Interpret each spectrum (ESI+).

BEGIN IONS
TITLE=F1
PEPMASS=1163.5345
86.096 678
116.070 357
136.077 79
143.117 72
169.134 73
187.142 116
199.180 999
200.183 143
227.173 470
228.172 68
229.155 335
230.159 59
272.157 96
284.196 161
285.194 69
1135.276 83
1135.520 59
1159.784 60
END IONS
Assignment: Small ions: 116.070 C5H10NO2+, 86.096 C5H12N+. Often a marker: 86.096 (leucine or isoleucine immonium); isomers are possible. No formula scored well. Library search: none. It comes off at 5.4 min.

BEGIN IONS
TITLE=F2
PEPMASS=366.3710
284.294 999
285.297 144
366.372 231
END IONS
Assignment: Tentatively N-cyclohexyloctadecanamide, CCCCCCCCCCCCCCCCCC(=O)NC1CCCCC1 or a related isomer (C24H47NO, [M+H]+). It comes off at 10.1 min.
Peaks:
  284.294 C18H38NO+ (C6H10 lost)
  366.372 C24H48NO+ precursor
Structure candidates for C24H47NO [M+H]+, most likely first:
  N-cyclohexyloctadecanamide, CCCCCCCCCCCCCCCCCC(=O)NC1CCCCC1 66%
  not listed 34%

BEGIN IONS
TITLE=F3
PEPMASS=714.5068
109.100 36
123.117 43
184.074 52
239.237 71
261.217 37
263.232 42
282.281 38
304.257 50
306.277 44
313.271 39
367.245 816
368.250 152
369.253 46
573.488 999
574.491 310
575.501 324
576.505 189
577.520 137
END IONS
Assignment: Best ion formula, uncertain: C39H73NO8P+. A better scan would help confirm this. It comes off at 8.3 min.
Peaks:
  123.117 C9H15+
  184.074 C12H10NO+
  239.237 C16H31O+
  263.232 C18H31O+
  306.277 C20H36NO+
  367.245 C21H35O5+
  573.488 C37H65O4+ (C2H8NO4P lost)
  575.501 C37H67O4+ (C2H6NO4P lost)
  577.520 C37H69O4+ (C2H4NO4P lost)

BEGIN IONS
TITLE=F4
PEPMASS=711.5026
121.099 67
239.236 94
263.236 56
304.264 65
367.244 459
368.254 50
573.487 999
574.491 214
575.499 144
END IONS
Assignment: Best ion formula, uncertain: C37H73N2NaO7P+. Another ion of the same compound would help confirm this. It comes off at 8.3 min.
Peaks:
  239.236 C16H31O+
  263.236 C18H31O+
  304.264 C20H34NO+

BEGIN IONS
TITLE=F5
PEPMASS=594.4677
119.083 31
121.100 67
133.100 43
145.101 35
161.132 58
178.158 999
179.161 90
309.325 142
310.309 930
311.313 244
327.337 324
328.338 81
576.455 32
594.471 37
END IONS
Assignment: Best ion formula, uncertain: C33H65NNaO6+. Another ion of the same compound would help confirm this. It comes off at 11.9 min.
Peaks:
  121.100 C9H13+
  133.100 C10H13+
  161.132 C12H17+
  178.158 C12H20N+
  310.309 C20H40NO+
  594.471 C33H65NNaO6+ precursor

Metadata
Source given for the study: food metagenome
MS platform: maXis
Preparation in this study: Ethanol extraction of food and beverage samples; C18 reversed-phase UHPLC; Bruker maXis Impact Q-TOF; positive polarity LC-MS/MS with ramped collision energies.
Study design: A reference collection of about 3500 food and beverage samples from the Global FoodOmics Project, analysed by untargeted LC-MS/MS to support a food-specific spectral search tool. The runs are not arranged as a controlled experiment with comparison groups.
Material: food and beverage
Extract: ethanol
Method: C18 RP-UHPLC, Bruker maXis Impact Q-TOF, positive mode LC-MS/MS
Study: Global Foodomics dataset 3500
